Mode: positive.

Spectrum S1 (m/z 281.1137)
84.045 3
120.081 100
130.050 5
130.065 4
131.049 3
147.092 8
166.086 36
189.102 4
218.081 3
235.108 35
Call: [M+H]+ of C13H16N2O5; best candidate, uncertain: beta-aspartyl-phenylalanine, NC(CC(=O)NC(Cc1ccccc1)C(=O)O)C(=O)O. Confidence 0.51. Retention time: 1.1 min.
Chance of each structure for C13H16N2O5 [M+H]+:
  0.51 beta-aspartyl-phenylalanine, NC(CC(=O)NC(Cc1ccccc1)C(=O)O)C(=O)O
  0.06 Asp-Phe, NC(CC(=O)O)C(=O)NC(Cc1ccccc1)C(=O)O
  0.43 not listed
Annotated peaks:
  m/z 120.081 C8H10N+
  m/z 130.050 C5H8NO3+
  m/z 130.065 C9H8N+
  m/z 147.092 C9H11N2+
  m/z 166.086 C9H12NO2+
  m/z 189.102 C11H13N2O+
  m/z 235.108 C12H15N2O3+

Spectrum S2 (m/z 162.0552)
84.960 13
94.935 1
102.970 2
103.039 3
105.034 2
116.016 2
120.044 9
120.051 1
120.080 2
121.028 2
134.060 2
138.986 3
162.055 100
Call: Composition C9H8NO2+; not identified further. Retention time: 1.2 min.

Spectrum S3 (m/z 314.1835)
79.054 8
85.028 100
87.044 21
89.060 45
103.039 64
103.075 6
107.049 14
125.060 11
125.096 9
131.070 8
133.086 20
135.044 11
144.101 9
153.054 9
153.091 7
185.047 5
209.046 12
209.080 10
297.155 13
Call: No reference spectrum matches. No formula scored well. Fragments with one fitting formula: 125.096 C8H13O+, 125.060 C7H9O2+, 107.049 C7H7O+, 103.039 C4H7O3+, 89.060 C4H9O2+, 87.044 C4H7O2+, 85.028 C4H5O2+, 79.054 C6H7+. Retention time: 1.2 min.

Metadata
Organism listed for the study: Homo sapiens
Mass spectrometer: Q Exactive
Run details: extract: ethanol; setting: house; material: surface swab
Dataset: Homechem LCMS data
Keywords: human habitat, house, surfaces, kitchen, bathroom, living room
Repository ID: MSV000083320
